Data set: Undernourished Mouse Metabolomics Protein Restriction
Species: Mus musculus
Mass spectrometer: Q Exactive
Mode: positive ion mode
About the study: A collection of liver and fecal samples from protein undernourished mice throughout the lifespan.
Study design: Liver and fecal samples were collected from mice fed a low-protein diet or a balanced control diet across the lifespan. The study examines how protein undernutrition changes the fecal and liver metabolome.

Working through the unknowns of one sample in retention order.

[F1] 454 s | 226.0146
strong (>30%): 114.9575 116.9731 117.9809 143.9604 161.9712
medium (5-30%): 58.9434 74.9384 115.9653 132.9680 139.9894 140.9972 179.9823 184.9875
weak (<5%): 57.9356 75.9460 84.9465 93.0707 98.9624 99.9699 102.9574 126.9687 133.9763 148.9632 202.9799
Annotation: Reads as inorganic or metal-containing ion. Estimated probability 0.80.

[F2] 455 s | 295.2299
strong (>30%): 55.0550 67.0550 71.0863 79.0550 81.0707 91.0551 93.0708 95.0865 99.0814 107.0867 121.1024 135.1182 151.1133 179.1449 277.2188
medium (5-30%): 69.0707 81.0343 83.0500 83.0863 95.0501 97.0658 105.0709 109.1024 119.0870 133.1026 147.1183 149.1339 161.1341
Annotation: Tentatively the lipid FA 18:3;O (C18H30O3, [M+H]+). Estimated probability 0.54.
Peaks: m/z 277.2188 C18H29O2+ (H2O lost); m/z 179.1449 C12H19O+; m/z 161.1341 C12H17+; m/z 151.1133 C10H15O+; m/z 149.1339 C11H17+; m/z 147.1183 C11H15+; m/z 135.1182 C10H15+; m/z 133.1026 C10H13+; m/z 121.1024 C9H13+; m/z 119.0870 C9H11+; m/z 109.1024 C8H13+; m/z 107.0867 C8H11+; m/z 105.0709 C8H9+; m/z 99.0814 C6H11O+; m/z 97.0658 C6H9O+; m/z 95.0865 C7H11+; m/z 95.0501 C6H7O+; m/z 93.0708 C7H9+; m/z 91.0551 C7H7+; m/z 83.0863 C6H11+; m/z 83.0500 C5H7O+; m/z 81.0707 C6H9+; m/z 81.0343 C5H5O+; m/z 79.0550 C6H7+; m/z 71.0863 C5H11+; m/z 69.0707 C5H9+; m/z 67.0550 C5H7+; m/z 55.0550 C4H7+

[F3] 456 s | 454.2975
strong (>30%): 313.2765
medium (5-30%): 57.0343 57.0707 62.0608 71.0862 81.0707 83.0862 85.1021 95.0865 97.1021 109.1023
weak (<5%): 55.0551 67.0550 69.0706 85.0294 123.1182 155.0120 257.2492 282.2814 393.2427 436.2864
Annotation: Likely the lipid LPE 16:0 (C21H44NO7P, [M+H]+). This scan alone may not settle the call. Estimated probability 0.87.
Peaks: m/z 313.2765 C19H37O3+; m/z 282.2814 C18H36NO+; m/z 109.1023 C8H13+; m/z 97.1021 C7H13+; m/z 95.0865 C7H11+; m/z 85.1021 C6H13+; m/z 83.0862 C6H11+; m/z 81.0707 C6H9+; m/z 71.0862 C5H11+; m/z 69.0706 C5H9+; m/z 67.0550 C5H7+; m/z 62.0608 C2H8NO+; m/z 57.0707 C4H9+; m/z 57.0343 C3H5O+

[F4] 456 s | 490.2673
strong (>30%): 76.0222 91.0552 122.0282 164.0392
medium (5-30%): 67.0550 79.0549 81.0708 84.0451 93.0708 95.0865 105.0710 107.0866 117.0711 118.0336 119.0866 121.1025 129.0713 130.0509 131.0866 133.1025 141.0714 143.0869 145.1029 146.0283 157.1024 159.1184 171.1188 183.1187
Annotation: Small ions: 121.1025 C9H13+, 107.0866 C8H11+, 95.0865 C7H11+, 93.0708 C7H9+, 84.0451 C4H6NO+, 81.0708 C6H9+, 79.0549 C6H7+, 67.0550 C5H7+. Candidate ion formulas, none certain: C24H44NO5S2+ 0.10.

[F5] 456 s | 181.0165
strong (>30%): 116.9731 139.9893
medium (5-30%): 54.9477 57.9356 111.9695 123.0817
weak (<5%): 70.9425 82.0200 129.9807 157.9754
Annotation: Reads as inorganic or metal-containing ion. Estimated probability 0.80.

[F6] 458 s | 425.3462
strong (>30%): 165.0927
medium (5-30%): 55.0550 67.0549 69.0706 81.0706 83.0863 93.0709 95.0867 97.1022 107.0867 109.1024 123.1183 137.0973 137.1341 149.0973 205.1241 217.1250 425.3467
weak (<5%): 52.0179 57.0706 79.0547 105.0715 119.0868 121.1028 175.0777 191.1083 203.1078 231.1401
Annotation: Best ion formula, uncertain: C29H45O2+. This scan alone may not settle the call. Estimated probability 0.84.
Peaks: m/z 425.3467 C29H45O2+ (precursor); m/z 231.1401 C15H19O2+; m/z 217.1250 C14H17O2+; m/z 205.1241 C13H17O2+; m/z 203.1078 C13H15O2+; m/z 175.0777 C11H11O2+; m/z 165.0927 C10H13O2+; m/z 149.0973 C10H13O+; m/z 137.1341 C10H17+; m/z 137.0973 C9H13O+; m/z 123.1183 C9H15+; m/z 109.1024 C8H13+; m/z 107.0867 C8H11+; m/z 105.0715 C8H9+; m/z 97.1022 C7H13+; m/z 95.0867 C7H11+; m/z 93.0709 C7H9+; m/z 83.0863 C6H11+; m/z 81.0706 C6H9+; m/z 69.0706 C5H9+; m/z 67.0549 C5H7+; m/z 55.0550 C4H7+
Chance of each structure: alpha-Tocotrienol, CC(C)=CCCC(C)=CCCC(C)=CCCC1(C)CCc2c(C)c(O)c(C)c(C)c2O1 as [M+H]+ 0.36; C=C(CCC=C(C)CCC=C(C)CCC=C(C)C)CCc1c(C)c(O)c(C)c(C)c1O as [M+H]+ 0.05; CC(C)=CCCC(C)=CCCC(C)=CCCC(C)(O)CCc1c(C)c(O)c(C)c(C)c1O as [M+H-H2O]+ 0.04; C=CC(=C(C)CCC=C(C)CCCC(C)C)C1(C)CCc2c(C)c(O)c(C)c(C)c2O1 as [M+H]+ 0.03; CC(C)=CCCC(C)=CCCC(C)=CCCC(C)(O)CCc1c(C)c(C)c(O)c(O)c1C as [M+H-H2O]+ 0.03; not listed 0.49

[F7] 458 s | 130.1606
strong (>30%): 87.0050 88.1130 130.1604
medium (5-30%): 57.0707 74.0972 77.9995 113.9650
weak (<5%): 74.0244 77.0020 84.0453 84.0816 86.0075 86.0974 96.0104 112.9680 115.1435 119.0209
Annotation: Ion formula C8H20N+; adduct and structure open. This scan alone may not settle the call.

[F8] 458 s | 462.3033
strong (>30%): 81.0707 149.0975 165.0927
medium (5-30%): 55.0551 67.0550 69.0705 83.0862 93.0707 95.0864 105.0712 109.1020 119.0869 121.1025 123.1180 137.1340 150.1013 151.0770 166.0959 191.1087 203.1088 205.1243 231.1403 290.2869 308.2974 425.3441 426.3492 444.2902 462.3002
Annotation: Small ions: 137.1340 C10H17+, 123.1180 C9H15+, 121.1025 C9H13+, 109.1020 C8H13+, 95.0864 C7H11+, 93.0707 C7H9+, 83.0862 C6H11+, 81.0707 C6H9+, 69.0705 C5H9+, 67.0550 C5H7+, 55.0551 C4H7+.

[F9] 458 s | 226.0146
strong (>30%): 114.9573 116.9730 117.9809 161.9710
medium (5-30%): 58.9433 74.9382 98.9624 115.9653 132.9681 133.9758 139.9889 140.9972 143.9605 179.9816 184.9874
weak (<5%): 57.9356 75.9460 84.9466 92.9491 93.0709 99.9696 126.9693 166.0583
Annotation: Reads as inorganic or metal-containing ion. Estimated probability 0.80.

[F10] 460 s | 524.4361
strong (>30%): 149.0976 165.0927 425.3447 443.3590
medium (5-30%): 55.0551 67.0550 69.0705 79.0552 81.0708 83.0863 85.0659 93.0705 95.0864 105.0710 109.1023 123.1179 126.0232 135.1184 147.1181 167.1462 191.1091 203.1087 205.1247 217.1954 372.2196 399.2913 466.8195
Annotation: Best ion formula, uncertain: C31H58NO5+. This scan alone may not settle the call. Estimated probability 0.87.
Peaks: m/z 425.3447 C29H45O2+ (C2H13NO3 lost); m/z 217.1954 C16H25+; m/z 205.1247 C13H17O2+; m/z 203.1087 C13H15O2+; m/z 191.1091 C12H15O2+; m/z 165.0927 C10H13O2+; m/z 149.0976 C10H13O+; m/z 147.1181 C11H15+; m/z 135.1184 C10H15+; m/z 123.1179 C9H15+; m/z 109.1023 C8H13+; m/z 105.0710 C8H9+; m/z 95.0864 C7H11+; m/z 93.0705 C7H9+; m/z 85.0659 C5H9O+; m/z 83.0863 C6H11+; m/z 81.0708 C6H9+; m/z 79.0552 C6H7+; m/z 69.0705 C5H9+; m/z 67.0550 C5H7+; m/z 55.0551 C4H7+

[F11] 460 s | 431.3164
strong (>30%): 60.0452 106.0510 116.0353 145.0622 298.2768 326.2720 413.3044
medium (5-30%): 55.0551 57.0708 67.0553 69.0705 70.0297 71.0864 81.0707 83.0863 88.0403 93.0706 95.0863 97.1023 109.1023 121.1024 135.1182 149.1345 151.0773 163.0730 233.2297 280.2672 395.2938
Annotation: Likely formula C22H42N2O6 ([M+H]+, ion C22H43N2O6+). Likely class: Carboxylic acids and derivatives. This scan alone may not settle the call. Estimated probability 0.84.
Peaks: m/z 413.3044 C22H41N2O5+ (H2O lost); m/z 395.2938 C22H39N2O4+ (2 H2O lost); m/z 326.2720 C19H36NO3+; m/z 298.2768 C18H36NO2+; m/z 280.2672 C18H34NO+; m/z 163.0730 C5H11N2O4+; m/z 151.0773 C9H11O2+; m/z 149.1345 C11H17+; m/z 145.0622 C5H9N2O3+; m/z 135.1182 C10H15+; m/z 121.1024 C9H13+; m/z 116.0353 C4H6NO3+; m/z 109.1023 C8H13+; m/z 106.0510 C3H8NO3+; m/z 97.1023 C7H13+; m/z 95.0863 C7H11+; m/z 93.0706 C7H9+; m/z 88.0403 C3H6NO2+; m/z 83.0863 C6H11+; m/z 81.0707 C6H9+; m/z 71.0864 C5H11+; m/z 70.0297 C3H4NO+; m/z 69.0705 C5H9+; m/z 67.0553 C5H7+; m/z 60.0452 C2H6NO+; m/z 57.0708 C4H9+; m/z 55.0551 C4H7+
Chance of each structure for C22H42N2O6 [M+H]+: N-3-hydroxy-13-methyl-hexadecanoyl glycyl-serine, CC(C)CCCCCCCCCCCC(O)CC(=O)NCC(=O)NC(CO)C(=O)O 0.17; CCCCCCCCCCCCCCC(O)CC(=O)NCC(=O)NC(CO)C(=O)O (in silico) 0.04; not listed 0.79

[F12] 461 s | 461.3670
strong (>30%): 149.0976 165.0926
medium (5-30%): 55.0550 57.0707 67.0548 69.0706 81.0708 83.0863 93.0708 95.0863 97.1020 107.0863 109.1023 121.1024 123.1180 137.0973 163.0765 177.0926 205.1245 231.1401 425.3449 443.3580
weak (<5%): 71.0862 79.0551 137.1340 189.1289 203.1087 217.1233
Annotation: Ion formula C29H49O4+; adduct and structure open. Likely class: Prenol lipids. This scan alone may not settle the call. Estimated probability 0.96.
Peaks: m/z 425.3449 C29H45O2+ (2 H2O lost); m/z 231.1401 C15H19O2+; m/z 217.1233 C14H17O2+; m/z 205.1245 C13H17O2+; m/z 203.1087 C13H15O2+; m/z 189.1289 C13H17O+; m/z 177.0926 C11H13O2+; m/z 165.0926 C10H13O2+; m/z 163.0765 C10H11O2+; m/z 149.0976 C10H13O+; m/z 137.1340 C10H17+; m/z 137.0973 C9H13O+; m/z 123.1180 C9H15+; m/z 121.1024 C9H13+; m/z 109.1023 C8H13+; m/z 107.0863 C8H11+; m/z 97.1020 C7H13+; m/z 95.0863 C7H11+; m/z 93.0708 C7H9+; m/z 83.0863 C6H11+; m/z 81.0708 C6H9+; m/z 79.0551 C6H7+; m/z 71.0862 C5H11+; m/z 69.0706 C5H9+; m/z 67.0548 C5H7+; m/z 57.0707 C4H9+; m/z 55.0550 C4H7+
Chance of each structure for C29H48O4 [M+H]+: 13'-carboxy-alpha-tocopherol, Cc1c(C)c2c(c(C)c1O)CCC(C)(CCCC(C)CCCC(C)CCCC(C)C(=O)O)O2 0.26; not listed 0.74

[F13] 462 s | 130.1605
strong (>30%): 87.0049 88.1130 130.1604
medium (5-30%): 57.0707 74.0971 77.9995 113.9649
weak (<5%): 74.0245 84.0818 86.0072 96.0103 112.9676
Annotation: Ion formula C8H20N+; adduct and structure open. This scan alone may not settle the call.

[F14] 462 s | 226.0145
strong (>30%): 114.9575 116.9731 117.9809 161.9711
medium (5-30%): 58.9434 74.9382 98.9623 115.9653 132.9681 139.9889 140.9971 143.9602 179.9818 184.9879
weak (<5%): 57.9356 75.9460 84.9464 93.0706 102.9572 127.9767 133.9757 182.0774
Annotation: Reads as inorganic or metal-containing ion. Estimated probability 0.80.

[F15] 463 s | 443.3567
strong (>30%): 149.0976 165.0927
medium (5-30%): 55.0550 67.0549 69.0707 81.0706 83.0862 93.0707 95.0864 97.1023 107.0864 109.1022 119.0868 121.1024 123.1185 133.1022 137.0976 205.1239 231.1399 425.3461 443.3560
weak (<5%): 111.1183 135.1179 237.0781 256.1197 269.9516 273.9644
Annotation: Ion formula C29H47O3+; adduct and structure open. Likely class: Prenol lipids. This scan alone may not settle the call. Estimated probability 0.96.
Peaks: m/z 443.3560 C29H47O3+ (precursor); m/z 425.3461 C29H45O2+ (H2O lost); m/z 231.1399 C15H19O2+; m/z 205.1239 C13H17O2+; m/z 165.0927 C10H13O2+; m/z 149.0976 C10H13O+; m/z 137.0976 C9H13O+; m/z 135.1179 C10H15+; m/z 133.1022 C10H13+; m/z 123.1185 C9H15+; m/z 121.1024 C9H13+; m/z 119.0868 C9H11+; m/z 111.1183 C8H15+; m/z 109.1022 C8H13+; m/z 107.0864 C8H11+; m/z 97.1023 C7H13+; m/z 95.0864 C7H11+; m/z 93.0707 C7H9+; m/z 83.0862 C6H11+; m/z 81.0706 C6H9+; m/z 69.0707 C5H9+; m/z 67.0549 C5H7+; m/z 55.0550 C4H7+

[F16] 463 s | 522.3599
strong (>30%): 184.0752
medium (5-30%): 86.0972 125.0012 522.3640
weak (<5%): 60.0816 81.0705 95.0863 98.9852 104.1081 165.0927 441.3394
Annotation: Ion formula C26H53NO7P+; adduct and structure open. Likely class: Glycerophospholipids. This scan alone may not settle the call. Estimated probability 0.97.
Peaks: m/z 165.0927 C10H13O2+; m/z 125.0012 C2H6O4P+; m/z 86.0972 C5H12N+; m/z 60.0816 C3H10N+

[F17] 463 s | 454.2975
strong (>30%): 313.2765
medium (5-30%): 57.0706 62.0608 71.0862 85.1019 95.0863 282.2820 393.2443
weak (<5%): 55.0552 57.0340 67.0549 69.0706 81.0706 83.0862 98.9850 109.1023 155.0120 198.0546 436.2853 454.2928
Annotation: Likely the lipid LPE 16:0 (C21H44NO7P, [M+H]+). This scan alone may not settle the call. Estimated probability 0.87.
Peaks: m/z 454.2928 C21H45NO7P+ (precursor); m/z 436.2853 C21H43NO6P+ (H2O lost); m/z 393.2443 C19H38O6P+ (C2H7NO lost); m/z 313.2765 C19H37O3+; m/z 282.2820 C18H36NO+; m/z 95.0863 C7H11+; m/z 85.1019 C6H13+; m/z 83.0862 C6H11+; m/z 81.0706 C6H9+; m/z 71.0862 C5H11+; m/z 62.0608 C2H8NO+; m/z 57.0706 C4H9+

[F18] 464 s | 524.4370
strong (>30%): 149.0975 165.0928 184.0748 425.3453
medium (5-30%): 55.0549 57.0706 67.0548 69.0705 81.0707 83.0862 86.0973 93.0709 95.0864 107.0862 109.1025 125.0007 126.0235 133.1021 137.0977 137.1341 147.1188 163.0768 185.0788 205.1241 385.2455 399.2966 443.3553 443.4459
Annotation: Small ions: 137.1341 C10H17+, 109.1025 C8H13+, 107.0862 C8H11+, 95.0864 C7H11+, 93.0709 C7H9+, 86.0973 C5H12N+, 83.0862 C6H11+, 81.0707 C6H9+, 69.0705 C5H9+, 57.0706 C4H9+, 55.0549 C4H7+. Candidate ion formulas, none certain: C31H58NO5+ 0.16.

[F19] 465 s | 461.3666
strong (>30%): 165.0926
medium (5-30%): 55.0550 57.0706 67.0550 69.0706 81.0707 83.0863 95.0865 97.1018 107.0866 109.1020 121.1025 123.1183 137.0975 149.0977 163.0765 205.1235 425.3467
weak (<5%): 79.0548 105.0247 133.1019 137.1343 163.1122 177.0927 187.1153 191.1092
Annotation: Ion formula C29H49O4+; adduct and structure open. Likely class: Prenol lipids. This scan alone may not settle the call. Estimated probability 0.97.
Peaks: m/z 425.3467 C29H45O2+ (2 H2O lost); m/z 205.1235 C13H17O2+; m/z 191.1092 C12H15O2+; m/z 165.0926 C10H13O2+; m/z 163.1122 C11H15O+; m/z 163.0765 C10H11O2+; m/z 149.0977 C10H13O+; m/z 137.0975 C9H13O+; m/z 133.1019 C10H13+; m/z 123.1183 C9H15+; m/z 121.1025 C9H13+; m/z 109.1020 C8H13+; m/z 107.0866 C8H11+; m/z 97.1018 C7H13+; m/z 95.0865 C7H11+; m/z 83.0863 C6H11+; m/z 81.0707 C6H9+; m/z 69.0706 C5H9+; m/z 67.0550 C5H7+; m/z 57.0706 C4H9+; m/z 55.0550 C4H7+
Chance of each structure for C29H48O4 [M+H]+: 13'-carboxy-alpha-tocopherol, Cc1c(C)c2c(c(C)c1O)CCC(C)(CCCC(C)CCCC(C)CCCC(C)C(=O)O)O2 0.26; not listed 0.74
